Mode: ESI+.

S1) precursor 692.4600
184.0119|293
545.3198|50
562.3052|50
563.2983|204
600.3694|71
601.3770|384
618.3011|236
619.3730|999 <C37H51N2O6+ loss of C4H11N>
632.5123|43
657.4360|335
674.4180|159
675.4350|653 <C41H59N2O6+ loss of NH3>
Call: Tentative composition C41H62N3O6+. (p = 0.53). RT = 1058 s

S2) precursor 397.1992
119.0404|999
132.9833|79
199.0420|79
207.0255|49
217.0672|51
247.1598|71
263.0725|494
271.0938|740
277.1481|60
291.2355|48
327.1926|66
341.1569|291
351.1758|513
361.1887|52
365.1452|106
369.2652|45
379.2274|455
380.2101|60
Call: The ion is C24H29O5+. This scan alone may not settle the call. Much of the strong signal is not assigned to this ion. RT = 1105 s

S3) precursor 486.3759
117.0316|51
161.0516|65
291.1929|91
329.1280|127
335.2288|57
343.1759|751
468.4993|47
469.3526|999 <C27H49O6+ loss of NH3>
Call: [M+NH4]+ of C27H48O6; best candidate, uncertain: CCCCCCCCCc1ccc(OCCOCCOCCOCCOCCOCC)cc1. This scan alone may not settle the call. (p = 0.65). RT = 1122 s.
Ranked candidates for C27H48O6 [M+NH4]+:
  CCCCCCCCCc1ccc(OCCOCCOCCOCCOCCOCC)cc1: 0.65
  other: 0.35

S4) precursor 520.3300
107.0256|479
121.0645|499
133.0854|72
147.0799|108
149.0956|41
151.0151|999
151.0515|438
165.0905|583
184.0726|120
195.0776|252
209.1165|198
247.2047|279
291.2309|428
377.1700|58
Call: Low-mass fragments fit 133.0854 C6H13O3+, 121.0645 C8H9O+. Formula: undetermined. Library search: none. RT = 1126 s

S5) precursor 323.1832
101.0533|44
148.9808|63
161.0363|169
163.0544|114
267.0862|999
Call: Tentative composition C18H27O5+. This scan alone may not settle the call. Much of the strong signal is not assigned to this ion. RT = 1171 s

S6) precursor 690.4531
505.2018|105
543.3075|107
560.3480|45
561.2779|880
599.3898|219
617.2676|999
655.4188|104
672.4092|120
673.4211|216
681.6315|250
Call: Neutral losses: H2O + NH3 to 655.4188, C3H9NO2 to 599.3898. Formula: undetermined. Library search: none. RT = 1181 s

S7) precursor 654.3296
91.0540|343 <C7H7+>
93.0691|248 <C7H9+>
95.0851|294 <C7H11+>
119.0858|320 <C9H11+>
131.0846|263 <C10H11+>
151.0159|252 <C4H8O4P+>
153.0119|999
165.0906|207 <C10H13O2+>
184.0730|995 <C5H15NO4P+>
185.0770|204
233.1531|499 <C15H21O2+>
234.1583|209
247.2052|239 <C17H27O+>
259.1676|381 <C17H23O2+>
291.2313|331 <C19H31O2+>
581.2399|847 <C29H43O8P2+ loss of C4H11N>
594.9374|608
637.2999|194
Call: Tentative composition C33H54NO8P2+. This spectrum alone may not be enough to confirm it. (p = 0.65). RT = 1239 s

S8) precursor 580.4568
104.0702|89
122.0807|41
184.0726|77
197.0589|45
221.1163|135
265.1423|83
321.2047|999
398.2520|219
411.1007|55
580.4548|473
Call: Low-mass fragments fit 104.0702 C4H10NO2+. Tentative formulas, best first: C34H62NO6+ (94% of fragment height). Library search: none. RT = 1248 s

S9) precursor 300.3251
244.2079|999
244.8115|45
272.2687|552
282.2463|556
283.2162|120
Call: The ion is C19H42NO+. This scan alone may not settle the call. Much of the strong signal is not assigned to this ion. RT = 1253 s

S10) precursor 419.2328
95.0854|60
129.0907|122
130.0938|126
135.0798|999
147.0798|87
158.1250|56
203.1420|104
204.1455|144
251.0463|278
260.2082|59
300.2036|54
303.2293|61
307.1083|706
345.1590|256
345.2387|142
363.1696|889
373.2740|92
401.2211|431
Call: Neutral losses: C4H8 to 363.1696. Tentative formulas, best first: C24H36O4P+ (70% of fragment height). Top candidate: [M+H]+ of C24H35O4P. Assuming C24H36O4P+: peaks explained: 401.2211 C24H34O3P+, 363.1696 C20H28O4P+, 345.1590 C20H26O3P+, 307.1083 C16H20O4P+, 251.0463 C12H12O4P+, 203.1420 C14H19O+, 147.0798 C10H11O+, 135.0798 C9H11O+, 95.0854 C7H11+. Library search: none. RT = 1279 s

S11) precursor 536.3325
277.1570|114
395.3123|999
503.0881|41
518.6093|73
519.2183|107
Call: Tentative composition C26H51NO8P+. RT = 1324 s

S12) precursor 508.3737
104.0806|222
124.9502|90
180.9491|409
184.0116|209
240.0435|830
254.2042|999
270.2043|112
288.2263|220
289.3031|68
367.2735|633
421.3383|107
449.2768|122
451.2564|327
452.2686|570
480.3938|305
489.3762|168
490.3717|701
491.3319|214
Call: Tentative composition C26H55NO6P+. RT = 1362 s

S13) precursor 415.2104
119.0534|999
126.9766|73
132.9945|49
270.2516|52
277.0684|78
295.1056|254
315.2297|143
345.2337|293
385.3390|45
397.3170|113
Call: Tentative composition C24H31O6+. This scan alone may not settle the call. Much of the strong signal is not assigned to this ion. RT = 1367 s

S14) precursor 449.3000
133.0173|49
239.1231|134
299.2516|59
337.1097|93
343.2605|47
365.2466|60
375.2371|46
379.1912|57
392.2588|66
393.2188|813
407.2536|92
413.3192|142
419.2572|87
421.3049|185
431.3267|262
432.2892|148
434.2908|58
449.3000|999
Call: Neutral losses: CO to 421.3049, C3H6 to 407.2536. Formula: undetermined. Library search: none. RT = 1374 s

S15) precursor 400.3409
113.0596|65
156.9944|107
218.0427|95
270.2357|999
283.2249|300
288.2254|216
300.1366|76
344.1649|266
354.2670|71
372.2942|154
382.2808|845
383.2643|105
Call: Tentative composition C23H46NO4+. RT = 1447 s

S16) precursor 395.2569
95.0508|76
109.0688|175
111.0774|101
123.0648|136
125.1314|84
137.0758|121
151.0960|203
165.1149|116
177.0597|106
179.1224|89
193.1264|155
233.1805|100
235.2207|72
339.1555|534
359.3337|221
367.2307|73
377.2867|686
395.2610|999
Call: Low-mass fragments fit 151.0960 C6H15O4+, 125.1314 C9H17+, 123.0648 C4H11O4+. Formula: undetermined. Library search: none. RT = 1449 s

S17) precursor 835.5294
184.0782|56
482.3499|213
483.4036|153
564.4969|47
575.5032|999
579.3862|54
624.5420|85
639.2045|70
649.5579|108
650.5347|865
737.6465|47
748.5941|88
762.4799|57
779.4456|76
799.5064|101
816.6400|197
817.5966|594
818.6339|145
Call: Ion C43H80O13P+, likely [M+H]+ of C43H79O13P; structure open. RT = 1489 s

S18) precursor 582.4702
270.2779|588 <C17H36NO+>
288.2883|28 <C17H38NO2+>
295.1893|143 <C17H27O4+>
298.3089|35 <C19H40NO+>
372.2353|35 <C19H34NO6+>
564.4650|45
582.4707|999 <C34H64NO6+ precursor>
Call: Tentative composition C34H64NO6+. (p = 0.78). RT = 1507 s

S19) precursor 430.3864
159.1010|183 <C8H15O3+>
298.3094|999 <C19H40NO+>
316.3197|220 <C19H42NO2+>
430.3871|321 <C25H52NO4+ precursor>
Call: Tentative composition C25H52NO4+. (p = 0.79). RT = 1559 s

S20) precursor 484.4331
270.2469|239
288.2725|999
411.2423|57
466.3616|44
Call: Tentative composition C29H58NO4+. This scan alone may not settle the call. Much of the strong signal is not assigned to this ion. RT = 1560 s

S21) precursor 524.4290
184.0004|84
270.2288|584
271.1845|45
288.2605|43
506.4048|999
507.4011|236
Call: Tentative composition C31H58NO5+. This scan alone may not settle the call. Much of the strong signal is not assigned to this ion. RT = 1638 s

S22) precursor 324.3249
95.0853|120 <C7H11+>
97.1008|159 <C7H13+>
100.0753|59 <C5H10NO+>
109.1008|120 <C8H13+>
111.1164|130 <C8H15+>
114.0910|113 <C6H12NO+>
121.1007|94 <C9H13+>
123.1164|73 <C9H15+>
125.0956|57 <C8H13O+>
128.1065|82 <C7H14NO+>
135.1163|135 <C10H15+>
142.1221|64 <C8H16NO+>
149.1319|117 <C11H17+>
163.1474|86 <C12H19+>
177.1632|60 <C13H21+>
289.2878|369 <C21H37+ loss of H2O + NH3>
307.2984|289 <C21H39O+ loss of NH3>
324.3247|999 <C21H42NO+ precursor>
Call: Ion C21H42NO+, likely [M+H]+ of C21H41NO; structure open. Likely class: Fatty Acyls. (p = 0.94). RT = 1639 s

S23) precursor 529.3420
149.0588|43
149.0954|121 <C10H13O+>
163.1111|276 <C11H15O+>
164.1144|168
270.2782|51
305.0919|51 <C16H18O4P+>
309.1601|262 <C17H26O3P+>
324.1836|102 <C18H29O3P+•>
361.1548|765 <C20H26O4P+>
399.2065|279 <C24H32O3P+>
417.2169|999 <C24H34O4P+>
455.2686|175 <C28H40O3P+ loss of C4H10O>
473.2797|615 <C28H42O4P+ loss of C4H8>
529.3433|83 <C32H50O4P+ precursor>
Call: Tentative composition C32H50O4P+. (p = 0.52). RT = 1678 s

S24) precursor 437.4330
95.0853|451 <C7H11+>
97.1009|636 <C7H13+>
109.1008|999 <C8H13+>
111.1164|691 <C8H15+>
123.1164|727 <C9H15+>
125.1320|263 <C9H17+>
127.1112|153 <C8H15O+>
137.1319|453 <C10H17+>
149.1318|148 <C11H17+>
151.1475|538 <C11H19+>
165.1630|188 <C12H21+>
179.1786|112 <C13H23+>
191.1787|152 <C14H23+>
193.1943|96 <C14H25+>
210.1838|68
366.2048|70
398.3088|113
399.3107|69
Call: Ion C29H57O2+, likely [M+H]+ of C29H56O2; structure open. (p = 0.86). RT = 1680 s

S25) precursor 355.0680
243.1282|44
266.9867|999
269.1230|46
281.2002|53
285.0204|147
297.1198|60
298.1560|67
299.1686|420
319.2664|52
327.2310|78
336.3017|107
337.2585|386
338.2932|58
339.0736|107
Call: Reads as siloxane background ion. This scan alone may not settle the call. (p = 0.93). RT = 1681 s

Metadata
Organism: Homo sapiens
Instrument: LTQ Orbitrap Velos
Preparation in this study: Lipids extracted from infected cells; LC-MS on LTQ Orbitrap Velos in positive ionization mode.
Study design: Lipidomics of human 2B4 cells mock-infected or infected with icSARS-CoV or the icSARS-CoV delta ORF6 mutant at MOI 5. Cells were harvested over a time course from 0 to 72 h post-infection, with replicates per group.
Sample: dose: MOI 5; treatment: mock infection; time: 12 h post-infection; strain: 2B4; material: cells; method: lipidomics, positive ionization, LTQ Orbitrap Velos
Dataset: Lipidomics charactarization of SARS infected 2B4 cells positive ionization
Tags: proteomics
MassIVE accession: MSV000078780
